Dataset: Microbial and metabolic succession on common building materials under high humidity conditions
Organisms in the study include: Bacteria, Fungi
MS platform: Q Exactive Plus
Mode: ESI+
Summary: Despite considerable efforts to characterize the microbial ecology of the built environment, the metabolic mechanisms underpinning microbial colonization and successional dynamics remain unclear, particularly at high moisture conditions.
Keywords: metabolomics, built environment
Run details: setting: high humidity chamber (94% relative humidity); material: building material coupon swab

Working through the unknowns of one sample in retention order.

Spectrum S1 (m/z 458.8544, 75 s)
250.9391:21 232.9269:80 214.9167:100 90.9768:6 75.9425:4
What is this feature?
Reads as inorganic or metal-containing ion. Estimated probability 0.80.

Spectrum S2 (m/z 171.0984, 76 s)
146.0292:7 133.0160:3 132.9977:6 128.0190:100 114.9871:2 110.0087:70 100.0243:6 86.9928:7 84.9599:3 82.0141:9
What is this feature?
Tentative composition C7H16NaO3+. Another ion of the same compound would help confirm this. Much of the strong signal is not assigned to this ion.

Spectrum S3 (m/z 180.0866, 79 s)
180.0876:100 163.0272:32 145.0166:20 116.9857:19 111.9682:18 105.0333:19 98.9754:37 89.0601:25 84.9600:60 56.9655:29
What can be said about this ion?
Ion formula C6H14NO5+; adduct and structure open. A better scan would help confirm this. Much of the strong signal is not assigned to this ion.

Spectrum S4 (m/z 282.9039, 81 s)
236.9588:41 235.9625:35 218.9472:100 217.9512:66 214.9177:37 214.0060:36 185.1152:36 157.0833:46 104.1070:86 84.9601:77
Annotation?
Reads as iron adduct ion (FeC4H4N2O7Cl+). A better scan would help confirm this. Estimated probability 0.86.

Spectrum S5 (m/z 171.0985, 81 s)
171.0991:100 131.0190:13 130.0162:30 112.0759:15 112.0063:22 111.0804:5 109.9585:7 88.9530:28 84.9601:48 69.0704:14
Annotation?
Tentative composition C7H16NaO3+. Another ion of the same compound would help confirm this. Much of the strong signal is not assigned to this ion.

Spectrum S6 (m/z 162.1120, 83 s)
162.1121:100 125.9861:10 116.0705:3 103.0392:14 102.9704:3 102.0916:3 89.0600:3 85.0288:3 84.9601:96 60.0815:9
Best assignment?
Ion formula C7H16NO3+; adduct and structure open.

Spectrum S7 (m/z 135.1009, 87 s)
135.1003:3[C6H15O3+ precursor] 114.0255:6 107.0492:3 99.0442:3 98.9754:9 89.0601:19[C4H9O2+ (loss of C2H6O)] 73.0653:100[C4H9O+ (piece *CCOCC)] 73.0289:2 69.0341:20[C4H5O+ (loss of C2H10O2)] 57.0340:6[C3H5O+ (loss of C3H10O2)]
Best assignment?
[M+H]+ of C6H14O3, probably 2-(2-Ethoxyethoxy)ethanol, CCOCCOCCO. Class: Organooxygen compounds. Estimated probability 0.77.
Possible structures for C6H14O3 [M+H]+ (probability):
2-(2-Ethoxyethoxy)ethanol, CCOCCOCCO 0.77
something else 0.23

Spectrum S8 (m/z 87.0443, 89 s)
87.0444:72[C4H7O2+ precursor] 75.0445:4 69.0341:100[C4H5O+ (loss of H2O)] 59.0497:10[C3H7O+ (loss of CO)] 57.0341:12[C3H5O+ (loss of CH2O)] 56.9655:49
Annotation?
Ion C4H7O2+, likely [M+H]+ of C4H6O2; structure open. Estimated probability 0.75.
